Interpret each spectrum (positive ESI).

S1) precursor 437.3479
89.060 | 100 (C4H9O2+); 57.070 | 56 (C4H9+); 133.086 | 49 (C6H13O3+); 85.101 | 41 (C6H13+); 71.086 | 37 (C5H11+); 105.034 | 14 (C7H5O+); 177.112 | 11 (C8H17O4+); 95.086 | 11 (C7H11+); 83.086 | 10 (C6H11+); 109.101 | 6 (C8H13+); 97.101 | 6 (C7H13+); 163.076 | 5 (C10H11O2+); 55.055 | 5 (C4H7+); 147.116 | 4 (C11H15+)
What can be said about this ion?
Tentatively CCCCCCCCCCCOCCOCCOCCOCCOCCOCCO or a related isomer (C23H48O7, [M+H]+). Class: Organooxygen compounds. Retention time: 6.4 min.
Structure candidates for C23H48O7 [M+H]+, most likely first: 0.58 CCCCCCCCCCCOCCOCCOCCOCCOCCOCCO; 0.42 something else

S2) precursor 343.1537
105.034 | 100 (C7H5O+); 163.076 | 74 (C10H11O2+); 343.154 | 9 (C20H23O5+ (precursor)); 60.045 | 7; 95.085 | 7 (C7H11+); 199.010 | 6; 95.049 | 5 (C6H7O+); 63.911 | 4; 125.095 | 4
What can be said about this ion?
[M+H]+ of C20H22O5; probably Di(propylene glycol) dibenzoate, CC(COCC(C)OC(=O)c1ccccc1)OC(=O)c1ccccc1 or a near isomer. Class: Benzene and substituted derivatives. Retention time: 6.4 min.
Structure candidates for C20H22O5 [M+H]+, most likely first: 0.29 Di(propylene glycol) dibenzoate, CC(COCC(C)OC(=O)c1ccccc1)OC(=O)c1ccccc1; 0.11 2-(2-benzoyloxypropoxy)propyl benzoate, CC(COC(=O)c1ccccc1)OCC(C)OC(=O)c1ccccc1; 0.10 3-(3-benzoyloxypropoxy)propyl benzoate, O=C(OCCCOCCCOC(=O)c1ccccc1)c1ccccc1; 0.09 2-(1-benzoyloxypropan-2-yloxy)propyl benzoate, CC(COC(=O)c1ccccc1)OC(C)COC(=O)c1ccccc1; 0.41 something else

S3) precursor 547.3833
547.382 | 100 (C27H56NaO9+ (precursor)); 89.060 | 19 (C4H9O2+); 133.086 | 9 (C6H13O3+); 69.070 | 7 (C5H9+); 105.034 | 4 (C7H5O+); 177.112 | 4 (C8H17O4+); 87.044 | 4 (C4H7O2+); 71.086 | 2 (C5H11+); 83.086 | 2 (C6H11+); 93.070 | 2 (C7H9+); 431.280 | 2; 57.070 | 2 (C4H9+); 67.055 | 1 (C5H7+); 121.065 | 1 (C8H9O+)
What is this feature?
Best ion formula, uncertain: C27H56NaO9+. Another ion of the same compound would help confirm this. Retention time: 6.4 min.

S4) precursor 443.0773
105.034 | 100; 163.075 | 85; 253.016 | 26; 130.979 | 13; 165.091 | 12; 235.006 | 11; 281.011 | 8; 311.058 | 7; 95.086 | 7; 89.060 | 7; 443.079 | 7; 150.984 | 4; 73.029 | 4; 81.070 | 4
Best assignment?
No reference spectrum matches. No confident formula. Small ions: 95.086 C7H11+, 89.060 C4H9O2+. Retention time: 6.4 min.

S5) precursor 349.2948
89.060 | 100; 57.070 | 57 (C4H9+); 85.101 | 48 (C6H13+); 71.086 | 45 (C5H11+); 133.086 | 40; 195.123 | 27 (C8H19O5+); 97.101 | 8 (C7H13+); 177.113 | 7; 151.097 | 6 (C6H15O4+); 107.070 | 6 (C4H11O3+); 349.296 | 5 (C19H41O5+ (precursor)); 99.117 | 5 (C7H15+); 83.086 | 5 (C6H11+); 73.065 | 2
Best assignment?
[M+H]+ of C19H40O5; probably 2-[2-[2-(2-undecoxyethoxy)ethoxy]ethoxy]ethanol, CCCCCCCCCCCOCCOCCOCCOCCO or a near isomer. Class: Organooxygen compounds. Retention time: 6.4 min.
Structure candidates for C19H40O5 [M+H]+, most likely first: 0.72 2-[2-[2-(2-undecoxyethoxy)ethoxy]ethoxy]ethanol, CCCCCCCCCCCOCCOCCOCCOCCO; 0.28 something else

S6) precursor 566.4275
86.097 | 100 (C5H12N+); 227.176 | 100 (C12H23N2O2+); 199.180 | 73 (C11H23N2O+); 340.260 | 45 (C18H34N3O3+); 295.238 | 14 (C17H31N2O2+); 453.344 | 12 (C24H45N4O4+); 267.243 | 12 (C16H31N2O+); 425.349 | 8 (C23H45N4O3+); 154.159 | 8 (C10H20N+); 408.322 | 6 (C23H42N3O3+); 228.179 | 6; 200.184 | 4; 341.263 | 4; 89.060 | 3
What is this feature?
Tentatively Viscumamide, CCC(C)C1NC(=O)C(CC(C)C)NC(=O)C(C(C)CC)NC(=O)C(CC(C)C)NC(=O)C(CC(C)C)NC1=O or a related isomer (C30H55N5O5, [M+H]+). Class: Carboxylic acids and derivatives. Retention time: 6.4 min.
Structure candidates for C30H55N5O5 [M+H]+, most likely first: 0.19 CC(C)CC1NC(=O)C(CC(C)C)NC(=O)C(CC(C)C)NC(=O)C(CC(C)C)NC(=O)C(CC(C)C)NC1=O; 0.13 Viscumamide, CCC(C)C1NC(=O)C(CC(C)C)NC(=O)C(C(C)CC)NC(=O)C(CC(C)C)NC(=O)C(CC(C)C)NC1=O; 0.07 Clavatustide C, CCC(C)C1NC(=O)C(CC(C)C)NC(=O)C(CC(C)C)NC(=O)C(CC(C)C)NC(=O)C(C(C)CC)NC1=O; 0.07 Cyclo-(L-Ile-Leu-Leu-Leu-Leu), CCC(C)C1NC(=O)C(CC(C)C)NC(=O)C(CC(C)C)NC(=O)C(CC(C)C)NC(=O)C(CC(C)C)NC1=O; 0.54 something else

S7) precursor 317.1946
155.070 | 100 (C8H11O3+); 111.044 | 10 (C6H7O2+); 261.133 | 8 (C12H21O6+ (loss of C4H8)); 83.049 | 7 (C5H7O+); 173.081 | 7 (C8H13O4+); 55.055 | 7 (C4H7+); 89.060 | 6 (C4H9O2+); 127.076 | 6 (C7H11O2+); 83.086 | 4 (C6H11+); 129.055 | 4; 71.086 | 4; 57.070 | 3; 156.073 | 2; 113.060 | 2
Identity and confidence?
Best ion formula, uncertain: C16H29O6+. Retention time: 6.4 min.
Structure candidates for C16H30O7 [M+H-H2O]+, most likely first: 0.18 6-[2-[2-(2-butoxyethoxy)ethoxy]ethoxy]-6-oxohexanoic acid, CCCCOCCOCCOCCOC(=O)CCCCC(=O)O; 0.06 CCCCOCCOCCOC(=O)CCCCC(=O)OCCO (in silico); 0.76 something else

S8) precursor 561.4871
89.060 | 100; 561.489 | 78 (C36H65O4+ (precursor)); 95.086 | 61 (C7H11+); 81.070 | 60 (C6H9+); 71.086 | 55 (C5H11+); 133.086 | 48; 67.055 | 39 (C5H7+); 57.070 | 38 (C4H9+); 109.101 | 32 (C8H13+); 85.101 | 30 (C6H13+); 121.065 | 27 (C8H9O+); 69.070 | 26 (C5H9+); 87.044 | 25 (C4H7O2+); 83.086 | 23 (C6H11+)
Annotation?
Best ion formula, uncertain: C36H65O4+. Retention time: 6.7 min.

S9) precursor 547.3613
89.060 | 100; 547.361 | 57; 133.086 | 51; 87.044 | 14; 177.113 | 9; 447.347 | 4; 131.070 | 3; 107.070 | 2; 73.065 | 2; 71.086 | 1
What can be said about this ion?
Best ion formula, uncertain: C27H54NaO9+. What was isolated is the M+2 isotope of that ion. Retention time: 7.2 min.

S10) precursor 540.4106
103.039 | 100 (C4H7O3+); 89.060 | 59 (C4H9O2+); 71.086 | 47 (C5H11+); 57.070 | 42 (C4H9+); 133.086 | 36 (C6H13O3+); 85.101 | 30 (C6H13+); 103.075 | 20 (C5H11O2+); 87.044 | 19 (C4H7O2+); 59.050 | 14 (C3H7O+); 177.113 | 10 (C8H17O4+); 147.065 | 9 (C6H11O4+); 131.070 | 9 (C6H11O3+); 117.091 | 6 (C6H13O2+); 147.101 | 6 (C7H15O3+)
Which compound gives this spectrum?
Tentatively CCCCCCCCCCCCCOCCOCCOCCOCCOCCOCCOCC(=O)O or a related isomer (C27H54O9, [M+NH4]+). Class: Carboxylic acids and derivatives. Retention time: 7.2 min.
Structure candidates for C27H54O9 [M+NH4]+, most likely first: 0.68 CCCCCCCCCCCCCOCCOCCOCCOCCOCCOCCOCC(=O)O; 0.32 something else

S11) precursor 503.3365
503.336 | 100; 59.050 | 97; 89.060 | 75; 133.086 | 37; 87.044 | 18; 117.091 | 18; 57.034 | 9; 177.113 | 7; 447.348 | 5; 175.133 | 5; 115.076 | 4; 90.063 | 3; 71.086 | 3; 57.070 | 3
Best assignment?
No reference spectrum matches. Formula candidates: C30H47O6+ 0.89. Assuming C30H47O6+: assigned ions: 447.348 C28H47O4+, 175.133 C9H19O3+, 117.091 C6H13O2+, 87.044 C4H7O2+, 59.050 C3H7O+, 57.034 C3H5O+. Retention time: 7.3 min.

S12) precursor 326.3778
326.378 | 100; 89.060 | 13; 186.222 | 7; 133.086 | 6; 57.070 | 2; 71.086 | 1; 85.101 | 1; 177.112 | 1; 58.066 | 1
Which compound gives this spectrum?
Composition C22H48N+; not identified further. Retention time: 7.4 min.

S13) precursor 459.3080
459.307 | 100 (C23H48KO6+ (precursor)); 89.060 | 90; 133.086 | 32; 71.086 | 15 (C5H11+); 57.070 | 12 (C4H9+); 105.033 | 8 (C7H5O+); 177.111 | 7; 85.101 | 4 (C6H13+); 69.070 | 4 (C5H9+); 441.318 | 3; 95.085 | 2; 73.029 | 2; 387.652 | 2; 81.070 | 2
Annotation?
Best ion formula, uncertain: C23H48KO6+. Another ion of the same compound would help confirm this. Retention time: 7.4 min.

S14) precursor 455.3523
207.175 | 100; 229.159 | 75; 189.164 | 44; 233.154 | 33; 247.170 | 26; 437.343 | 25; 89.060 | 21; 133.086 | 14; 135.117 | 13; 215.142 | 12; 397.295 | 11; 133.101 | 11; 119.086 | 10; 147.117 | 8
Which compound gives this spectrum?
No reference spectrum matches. No confident formula. Neutral losses: H2O to 437.343. Small ions: 147.117 C11H15+, 135.117 C10H15+, 133.101 C10H13+, 133.086 C6H13O3+, 119.086 C9H11+, 89.060 C4H9O2+. Commonly read as 89.060 (polyethylene glycol unit), though other structures fit. Retention time: 7.4 min.

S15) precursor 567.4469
89.060 | 100 (C4H9O2+); 133.086 | 52 (C6H13O3+); 71.086 | 40 (C5H11+); 57.070 | 35 (C4H9+); 85.101 | 30 (C6H13+); 177.112 | 12 (C8H17O4+); 87.044 | 9 (C4H7O2+); 103.039 | 8 (C4H7O3+); 117.091 | 5 (C6H13O2+); 69.070 | 5 (C5H9+); 83.086 | 4 (C6H11+); 99.117 | 4; 447.349 | 2; 73.065 | 2
What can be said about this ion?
Tentatively CCCCCCCCCCCCCCOCCOCCOCCOCCOCCOCCOCCOCCO or a related isomer (C30H62O9, [M+H]+). Class: Organooxygen compounds. Retention time: 7.5 min.
Structure candidates for C30H62O9 [M+H]+, most likely first: 0.52 CCCCCCCCCCCCCCOCCOCCOCCOCCOCCOCCOCCOCCO; 0.48 something else

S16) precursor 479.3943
89.060 | 100; 57.070 | 50 (C4H9+); 71.086 | 46 (C5H11+); 133.086 | 45; 85.101 | 29 (C6H13+); 177.112 | 12; 87.044 | 9 (C4H7O2+); 69.070 | 5 (C5H9+); 447.345 | 4; 103.039 | 4; 73.065 | 3; 83.086 | 3; 283.174 | 3; 362.175 | 2
Which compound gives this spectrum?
Tentatively 3,6,9,12,15,18-Hexaoxadotriacontan-1-ol, CCCCCCCCCCCCCCOCCOCCOCCOCCOCCOCCO or a related isomer (C26H54O7, [M+H]+). Retention time: 7.5 min.
Structure candidates for C26H54O7 [M+H]+, most likely first: 0.67 3,6,9,12,15,18-Hexaoxadotriacontan-1-ol, CCCCCCCCCCCCCCOCCOCCOCCOCCOCCOCCO; 0.33 something else

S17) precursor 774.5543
73.029 | 100 (C3H5O2+); 89.060 | 89 (C4H9O2+); 59.050 | 76 (C3H7O+); 133.086 | 52 (C6H13O3+); 71.086 | 49 (C5H11+); 57.070 | 43 (C4H9+); 85.101 | 39 (C6H13+); 117.091 | 28 (C6H13O2+); 103.039 | 13 (C4H7O3+); 87.044 | 13 (C4H7O2+); 177.113 | 11 (C8H17O4+); 97.065 | 10 (C6H9O+); 653.809 | 7; 199.021 | 6
Best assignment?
Best ion formula, uncertain: C38H80NO14+. Retention time: 7.5 min.
Structure candidates for C38H76O14 [M+NH4]+, most likely first: 0.08 CCCCCCCCCCCCCOCCOCCOCCOCCOCCOCCOCCOCCOCCOCCOCCOCCOC=O (in silico); 0.04 CCCCCCCCCCCCCOCCOCCOCCOCCOCCOCCOCCOCCOCCOCCOCCOCCC(=O)O; 0.88 something else

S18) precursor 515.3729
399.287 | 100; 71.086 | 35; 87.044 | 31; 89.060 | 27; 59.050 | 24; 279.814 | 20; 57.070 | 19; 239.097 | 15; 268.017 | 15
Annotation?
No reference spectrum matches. No confident formula. Small ions: 89.060 C4H9O2+, 87.044 C4H7O2+, 71.086 C5H11+, 59.050 C3H7O+, 57.070 C4H9+. Commonly read as 89.060 (polyethylene glycol unit), though other structures fit. Retention time: 7.5 min.

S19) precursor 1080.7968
59.050 | 100 (C3H7O+); 117.091 | 36 (C6H13O2+); 115.076 | 14 (C6H11O2+); 57.034 | 14 (C3H5O+); 175.133 | 6 (C9H19O3+); 81.070 | 5 (C6H9+); 1056.317 | 4; 693.581 | 4; 99.081 | 3; 295.234 | 3; 117.070 | 3; 75.957 | 3; 288.039 | 3
Identity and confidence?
[M+NH4]+ of C54H110O19; best candidate, uncertain: CC(O)COC(C)COC(C)COC(C)COC(C)COC(C)COC(C)COC(C)COC(C)COC(C)COC(C)COC(C)COC(C)COC(C)COC(C)COC(C)COC(C)COC(C)CO. Class: Organooxygen compounds. Retention time: 7.6 min.
Structure candidates for C54H110O19 [M+NH4]+, most likely first: 0.56 CC(O)COC(C)COC(C)COC(C)COC(C)COC(C)COC(C)COC(C)COC(C)COC(C)COC(C)COC(C)COC(C)COC(C)COC(C)COC(C)COC(C)COC(C)CO; 0.44 something else

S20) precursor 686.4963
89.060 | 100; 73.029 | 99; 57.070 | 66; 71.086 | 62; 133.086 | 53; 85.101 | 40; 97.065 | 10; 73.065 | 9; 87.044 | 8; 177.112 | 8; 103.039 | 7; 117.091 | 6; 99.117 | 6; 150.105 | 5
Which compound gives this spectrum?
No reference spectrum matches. Formula candidates: C34H73NO10P+ 0.30. Small ions: 133.086 C6H13O3+, 117.091 C6H13O2+, 103.039 C4H7O3+, 99.117 C7H15+, 97.065 C6H9O+, 89.060 C4H9O2+, 87.044 C4H7O2+, 85.101 C6H13+, 73.065 C4H9O+, 73.029 C3H5O2+, 71.086 C5H11+, 57.070 C4H9+. Commonly read as 133.086 (polyethylene glycol unit), 89.060 (polyethylene glycol unit), though other structures fit. Retention time: 7.6 min.

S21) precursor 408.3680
89.060 | 100; 195.123 | 55 (C8H19O5+); 57.071 | 43 (C4H9+); 71.086 | 37 (C5H11+); 133.086 | 36; 85.102 | 32 (C6H13+); 177.112 | 11; 391.343 | 10 (C22H47O5+ (loss of NH3)); 59.049 | 10 (C3H7O+); 81.070 | 6 (C6H9+); 324.116 | 6; 95.086 | 6 (C7H11+); 107.070 | 5 (C4H11O3+); 159.117 | 5 (C12H15+)
Which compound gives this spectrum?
Tentatively 2-[2-[2-(2-tetradecoxyethoxy)ethoxy]ethoxy]ethanol, CCCCCCCCCCCCCCOCCOCCOCCOCCO or a related isomer (C22H46O5, [M+NH4]+). Class: Organooxygen compounds. Retention time: 7.6 min.
Structure candidates for C22H46O5 [M+NH4]+, most likely first: 0.69 2-[2-[2-(2-tetradecoxyethoxy)ethoxy]ethoxy]ethanol, CCCCCCCCCCCCCCOCCOCCOCCOCCO; 0.31 something else

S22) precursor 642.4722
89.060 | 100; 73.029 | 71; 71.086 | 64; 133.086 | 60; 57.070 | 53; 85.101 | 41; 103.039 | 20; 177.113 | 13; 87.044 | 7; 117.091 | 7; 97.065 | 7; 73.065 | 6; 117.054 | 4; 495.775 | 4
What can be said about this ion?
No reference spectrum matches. No confident formula. Small ions: 133.086 C6H13O3+, 117.091 C6H13O2+, 103.039 C4H7O3+, 97.065 C6H9O+, 89.060 C4H9O2+, 87.044 C4H7O2+, 85.101 C6H13+, 73.065 C4H9O+, 73.029 C3H5O2+, 71.086 C5H11+, 57.070 C4H9+. Commonly read as 133.086 (polyethylene glycol unit), 89.060 (polyethylene glycol unit), though other structures fit. Retention time: 7.6 min.

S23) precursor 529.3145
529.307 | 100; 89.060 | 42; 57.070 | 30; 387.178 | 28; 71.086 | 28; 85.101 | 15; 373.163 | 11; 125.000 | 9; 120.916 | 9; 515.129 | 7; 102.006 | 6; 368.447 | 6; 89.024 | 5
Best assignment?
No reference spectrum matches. No confident formula. Small ions: 89.060 C4H9O2+, 85.101 C6H13+, 71.086 C5H11+, 57.070 C4H9+. Commonly read as 89.060 (polyethylene glycol unit), though other structures fit. Retention time: 7.6 min.

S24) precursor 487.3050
487.299 | 100; 71.086 | 88 (C5H11+); 57.070 | 66 (C4H9+); 89.060 | 28; 85.101 | 25 (C6H13+); 73.028 | 18 (C3H5O2+); 121.102 | 18 (C9H13+); 394.714 | 17; 223.170 | 17 (C14H23O2+); 357.906 | 15; 105.924 | 15; 68.051 | 14; 115.096 | 13
What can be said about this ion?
Best ion formula, uncertain: C29H43O6+. Retention time: 7.7 min.

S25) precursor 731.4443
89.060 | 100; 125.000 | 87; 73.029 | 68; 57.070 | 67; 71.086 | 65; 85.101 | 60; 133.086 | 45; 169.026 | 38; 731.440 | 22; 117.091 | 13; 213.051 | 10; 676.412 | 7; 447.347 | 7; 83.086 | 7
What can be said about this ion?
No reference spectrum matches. No confident formula. Small ions: 133.086 C6H13O3+, 117.091 C6H13O2+, 89.060 C4H9O2+, 85.101 C6H13+, 83.086 C6H11+, 73.029 C3H5O2+, 71.086 C5H11+, 57.070 C4H9+. Commonly read as 133.086 (polyethylene glycol unit), 89.060 (polyethylene glycol unit), though other structures fit. Retention time: 7.7 min.

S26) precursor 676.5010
89.060 | 100; 133.086 | 62; 57.070 | 36 (C4H9+); 71.086 | 30 (C5H11+); 333.278 | 14 (C22H37O2+); 121.065 | 12 (C8H9O+); 87.044 | 12 (C4H7O2+); 85.102 | 11 (C6H13+); 177.112 | 11; 165.092 | 7 (C10H13O2+); 209.118 | 7 (C12H17O3+); 91.075 | 6 (C4H11O2+); 393.114 | 6; 73.029 | 5 (C3H5O2+)
Identity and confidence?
Tentatively CCCCCCCCCCCCc1ccc(OCCOCCOCCOCCOCCOCCOCCOCCOCCO)cc1 or a related isomer (C36H66O10, [M+NH4]+). Class: Phenol ethers. Retention time: 7.7 min.
Structure candidates for C36H66O10 [M+NH4]+, most likely first: 0.31 CCCCCCCCCCCCc1ccc(OCCOCCOCCOCCOCCOCCOCCOCCOCCO)cc1; 0.69 something else

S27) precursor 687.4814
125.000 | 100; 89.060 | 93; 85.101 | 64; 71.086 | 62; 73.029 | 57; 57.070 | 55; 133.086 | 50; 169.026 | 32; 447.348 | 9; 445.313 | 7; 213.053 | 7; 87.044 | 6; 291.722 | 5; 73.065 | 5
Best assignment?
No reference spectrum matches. Formula candidates: C39H68NaO8+ 0.16. Small ions: 133.086 C6H13O3+, 89.060 C4H9O2+, 87.044 C4H7O2+, 85.101 C6H13+, 73.029 C3H5O2+, 71.086 C5H11+, 57.070 C4H9+. Commonly read as 133.086 (polyethylene glycol unit), 89.060 (polyethylene glycol unit), though other structures fit. Retention time: 7.8 min.

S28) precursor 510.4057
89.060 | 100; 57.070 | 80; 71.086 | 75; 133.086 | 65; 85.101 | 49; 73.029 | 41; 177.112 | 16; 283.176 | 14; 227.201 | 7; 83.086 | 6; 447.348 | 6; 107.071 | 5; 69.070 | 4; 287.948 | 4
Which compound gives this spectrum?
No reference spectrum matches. No confident formula. Small ions: 133.086 C6H13O3+, 89.060 C4H9O2+, 85.101 C6H13+, 83.086 C6H11+, 73.029 C3H5O2+, 71.086 C5H11+, 57.070 C4H9+. Commonly read as 133.086 (polyethylene glycol unit), 89.060 (polyethylene glycol unit), though other structures fit. Retention time: 7.8 min.

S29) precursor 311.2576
169.123 | 100 (C10H17O2+); 57.070 | 79 (C4H9+); 95.086 | 61 (C7H11+); 109.101 | 59 (C8H13+); 81.070 | 55 (C6H9+); 279.232 | 54 (C18H31O2+ (loss of CH4O)); 67.055 | 44 (C5H7+); 127.112 | 42 (C8H15O+); 135.117 | 27 (C10H15+); 123.117 | 21 (C9H15+); 311.256 | 16 (C19H35O3+ (precursor)); 153.128 | 15 (C10H17O+); 83.086 | 13 (C6H11+); 107.086 | 12 (C8H11+)
Identity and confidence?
Probably FA 18:2;O methyl ester, C19H34O3, as [M+H]+. Retention time: 7.8 min.

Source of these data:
Organism: Homo sapiens
Acquired on: Q Exactive
Run details: swab type: S2; extract: 50% methanol; material: feces; method: C18 RP-UHPLC Q Exactive positive
Project: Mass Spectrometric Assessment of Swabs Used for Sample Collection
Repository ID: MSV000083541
